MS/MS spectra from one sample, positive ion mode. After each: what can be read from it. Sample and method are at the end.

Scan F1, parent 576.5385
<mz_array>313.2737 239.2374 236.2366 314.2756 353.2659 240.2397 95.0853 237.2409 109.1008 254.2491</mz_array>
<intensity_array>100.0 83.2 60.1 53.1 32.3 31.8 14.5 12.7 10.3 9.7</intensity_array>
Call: Tentatively the lipid Cer 37:3;O2 (C37H69NO3, [M+H]+). tR 30.3 min.
Peak formulas, by exact mass: 95.0853 C7H11+; 109.1008 C8H13+; 236.2366 C16H30N+; 239.2374 C16H31O+; 313.2737 C19H37O3+

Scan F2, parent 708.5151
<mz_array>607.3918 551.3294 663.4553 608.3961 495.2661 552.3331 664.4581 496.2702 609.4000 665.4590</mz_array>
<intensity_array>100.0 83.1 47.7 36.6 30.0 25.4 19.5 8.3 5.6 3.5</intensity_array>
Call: Candidate ion formulas, none certain: C46H66N3O3+, score 0.17. tR 29.1 min.

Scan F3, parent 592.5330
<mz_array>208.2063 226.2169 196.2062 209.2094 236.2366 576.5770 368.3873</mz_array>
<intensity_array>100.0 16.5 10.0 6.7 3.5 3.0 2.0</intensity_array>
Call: Best ion formula, uncertain: C37H70NO4+. tR 30.5 min.
Peak formulas, by exact mass: 196.2062 C13H26N+; 208.2063 C14H26N+; 226.2169 C14H28NO+

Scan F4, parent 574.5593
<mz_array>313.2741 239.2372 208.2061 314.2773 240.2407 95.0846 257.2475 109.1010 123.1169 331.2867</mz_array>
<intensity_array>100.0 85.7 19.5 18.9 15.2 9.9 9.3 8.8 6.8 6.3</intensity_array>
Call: Ion formula C38H72NO2+; adduct and structure open. This scan alone may not settle the call. tR 29.5 min.

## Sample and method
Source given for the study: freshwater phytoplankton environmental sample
Acquired on: impact
Study design: Phytoplankton and cyanopeptide profiles were studied in three hypertrophic fishponds sampled monthly from April to September. Plankton-net biomass extracts were analysed by LC-MS/MS and GNPS molecular networking.
Run details: material: plankton net biomass from pond surface water; setting: eutrophic fishpond; extract: 75% methanol in water; method: C18 reversed-phase, ESI positive, Bruker Impact HD QTOF
Dataset: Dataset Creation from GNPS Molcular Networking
